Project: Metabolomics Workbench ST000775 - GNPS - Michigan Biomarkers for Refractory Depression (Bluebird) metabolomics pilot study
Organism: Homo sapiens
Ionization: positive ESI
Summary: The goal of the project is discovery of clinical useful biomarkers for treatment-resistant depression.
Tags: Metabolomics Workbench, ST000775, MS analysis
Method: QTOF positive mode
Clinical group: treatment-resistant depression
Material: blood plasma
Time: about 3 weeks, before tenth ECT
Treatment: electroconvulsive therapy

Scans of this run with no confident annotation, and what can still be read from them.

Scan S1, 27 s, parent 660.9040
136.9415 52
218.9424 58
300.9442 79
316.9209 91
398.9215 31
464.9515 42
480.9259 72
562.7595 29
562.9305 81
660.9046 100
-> Reads as inorganic or metal-containing ion.

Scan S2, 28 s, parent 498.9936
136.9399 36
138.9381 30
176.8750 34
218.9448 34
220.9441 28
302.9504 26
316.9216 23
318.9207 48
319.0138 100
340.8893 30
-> Reads as inorganic or metal-containing ion.

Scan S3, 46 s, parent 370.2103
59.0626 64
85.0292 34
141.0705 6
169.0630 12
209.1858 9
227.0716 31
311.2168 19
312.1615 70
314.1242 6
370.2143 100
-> Low-mass fragments fit 141.0705 C11H9+, 85.0292 C4H5O2+. No confident formula. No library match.

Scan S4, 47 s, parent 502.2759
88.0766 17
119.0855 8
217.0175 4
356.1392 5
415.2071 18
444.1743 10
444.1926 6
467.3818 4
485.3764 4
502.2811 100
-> Low-mass fragments fit 119.0855 C9H11+, 88.0766 C4H10NO+. No confident formula. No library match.

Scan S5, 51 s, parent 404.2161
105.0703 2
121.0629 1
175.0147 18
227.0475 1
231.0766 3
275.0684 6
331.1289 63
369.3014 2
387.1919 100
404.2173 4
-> Neutral losses: NH3 to 387.1919. Tentative formulas, best first: C21H30N3O5+ (86% of fragment height). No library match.

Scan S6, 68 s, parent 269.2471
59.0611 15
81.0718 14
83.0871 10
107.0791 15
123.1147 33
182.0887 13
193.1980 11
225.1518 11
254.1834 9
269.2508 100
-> Low-mass fragments fit 59.0611 C2H7N2+. No confident formula. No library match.

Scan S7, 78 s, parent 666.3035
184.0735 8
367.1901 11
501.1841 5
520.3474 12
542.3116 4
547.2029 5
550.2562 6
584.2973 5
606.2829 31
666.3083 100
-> Neutral losses: C2H4O2 to 606.2829. Tentative formulas, best first: C30H49N3NaO10S+ (91% of fragment height). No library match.

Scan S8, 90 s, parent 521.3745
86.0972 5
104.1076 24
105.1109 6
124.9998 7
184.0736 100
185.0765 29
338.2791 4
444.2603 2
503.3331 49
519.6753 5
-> Low-mass fragments fit 104.1076 C5H14NO+, 86.0972 C5H12N+. No confident formula. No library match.

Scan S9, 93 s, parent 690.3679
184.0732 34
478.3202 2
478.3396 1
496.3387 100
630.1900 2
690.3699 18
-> Tentative formulas, best first: C37H56NO9S+ (93% of fragment height). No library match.

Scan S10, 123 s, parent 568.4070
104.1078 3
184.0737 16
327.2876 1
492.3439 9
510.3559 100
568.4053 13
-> No confident formula. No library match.

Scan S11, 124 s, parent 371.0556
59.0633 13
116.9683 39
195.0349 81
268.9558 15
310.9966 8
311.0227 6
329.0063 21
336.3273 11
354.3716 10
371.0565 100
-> Reads as metal adduct ion. This scan alone may not settle the call.

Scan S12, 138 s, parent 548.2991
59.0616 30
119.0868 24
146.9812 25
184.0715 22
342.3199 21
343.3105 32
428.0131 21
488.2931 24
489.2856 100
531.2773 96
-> Ion formula probably C26H47NO9P+. The call may need more than this one scan.

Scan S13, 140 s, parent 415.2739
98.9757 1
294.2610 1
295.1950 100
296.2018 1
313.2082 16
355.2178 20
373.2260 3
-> Tentative formulas, best first: C20H39N4O3S+ (91% of fragment height). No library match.

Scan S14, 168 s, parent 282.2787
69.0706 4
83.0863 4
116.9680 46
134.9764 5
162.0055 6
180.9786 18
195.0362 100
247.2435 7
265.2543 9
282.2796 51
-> Ion formula probably C18H36NO+. The call may need more than this one scan. Much of the strong signal is not assigned to this ion.

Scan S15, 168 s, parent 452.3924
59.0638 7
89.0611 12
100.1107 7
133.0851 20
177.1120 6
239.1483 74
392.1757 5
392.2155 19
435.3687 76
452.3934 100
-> Likely formula C24H50O6 ([M+NH4]+, ion C24H54NO6+). This scan alone may not settle the call.
Candidates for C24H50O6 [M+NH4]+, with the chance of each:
  CCCCCCCCCCCCCCOCCOCCOCCOCCOCCO (51%)
  not listed (49%)
